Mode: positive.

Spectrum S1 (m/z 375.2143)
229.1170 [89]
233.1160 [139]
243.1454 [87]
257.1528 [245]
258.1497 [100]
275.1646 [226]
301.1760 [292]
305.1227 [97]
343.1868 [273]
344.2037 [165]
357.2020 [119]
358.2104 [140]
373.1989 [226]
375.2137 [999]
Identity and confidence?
Ion formula probably C20H32NaO5+. A better scan would help confirm this. Retention 3.8 min.

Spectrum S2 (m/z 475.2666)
100.0699 [97]
153.0585 [87]
157.0470 [143] (C5H10NaO4+)
181.1057 [84] (C7H17O5+)
203.1805 [80] (C15H23+)
205.0828 [199] (C10H14NaO3+)
215.0670 [213] (C11H12NaO3+)
246.8101 [87]
321.1312 [135]
340.9841 [85]
341.2099 [182]
457.2540 [159] (C25H38NaO6+ (H2O lost))
457.3059 [84]
475.2664 [999] (C25H40NaO7+ precursor)
Best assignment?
Ion formula probably C25H40NaO7+. Confidence 0.58. Retention 5.6 min.

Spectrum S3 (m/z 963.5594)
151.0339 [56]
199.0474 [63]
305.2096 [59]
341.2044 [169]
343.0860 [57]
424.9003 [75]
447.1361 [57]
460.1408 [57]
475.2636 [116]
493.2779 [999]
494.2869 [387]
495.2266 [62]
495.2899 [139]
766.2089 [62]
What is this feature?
Ion formula probably C50H84NaO16+. A better scan would help confirm this. Confidence 0.80. Retention 7.1 min.

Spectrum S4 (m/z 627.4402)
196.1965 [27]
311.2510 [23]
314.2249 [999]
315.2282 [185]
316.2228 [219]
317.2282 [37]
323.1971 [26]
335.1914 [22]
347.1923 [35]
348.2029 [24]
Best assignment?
The ion is C40H60NaO4+. A better scan would help confirm this. Confidence 0.90. Retention 7.7 min.

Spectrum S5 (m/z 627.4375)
115.0740 [71] (C6H11O2+)
133.9207 [60]
224.1319 [60]
288.9280 [60]
311.2527 [89] (C17H36NaO3+)
323.1987 [142]
325.2148 [999]
326.2180 [414]
327.2259 [91]
328.2417 [64]
347.1894 [132]
348.1852 [64]
478.2208 [59]
625.3463 [66]
Best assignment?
The ion is C40H60NaO4+. A better scan would help confirm this. Confidence 0.93. Retention 7.7 min.

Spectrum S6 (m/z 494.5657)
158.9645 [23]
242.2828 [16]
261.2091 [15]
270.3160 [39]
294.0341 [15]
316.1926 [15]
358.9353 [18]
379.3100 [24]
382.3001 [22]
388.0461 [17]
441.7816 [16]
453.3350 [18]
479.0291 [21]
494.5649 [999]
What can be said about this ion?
Ion formula probably C34H72N+. Retention 9.8 min.

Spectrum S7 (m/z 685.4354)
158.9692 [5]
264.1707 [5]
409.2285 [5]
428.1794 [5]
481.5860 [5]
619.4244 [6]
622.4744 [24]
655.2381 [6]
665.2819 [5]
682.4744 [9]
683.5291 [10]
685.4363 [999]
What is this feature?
The ion is C42H63NaO4P+. Another ion of the same compound would help confirm this. Retention 11.8 min.

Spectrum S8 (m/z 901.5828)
226.9510 [231]
531.2379 [278] (C33H31N4O3+)
532.2355 [178]
533.2498 [128]
559.2374 [185] (C34H31N4O4+)
563.2652 [573] (C34H35N4O4+)
564.2620 [163]
590.2416 [143]
591.2607 [681] (C35H35N4O5+)
592.2631 [430]
622.2761 [148]
623.2856 [394] (C36H39N4O6+)
624.2888 [182]
901.5823 [999] (C56H77N4O6+ precursor)
Best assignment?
Ion formula probably C56H77N4O6+. Confidence 0.74. Retention 12.2 min.
Chance of each structure for C56H76N4O6 [M+H]+: 19% C=CC1=C(C)C2=NC1=CC1=NC(=CC3=C(C)C4=C(O)C(OC)(C(=O)OC)C(=C5NC(=C2)C(C)C5CCC(=O)OCC=C(C)CCCC(C)CCCC(C)CCCC(C)C)C4=N3)C(CC)=C1C; 81% none of these

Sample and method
Source: Cyanobacteria
Instrument: maXis
Method: maXis instrument
Dataset: Cyanobacterial collection Plate31
Keywords: cyanobacteria
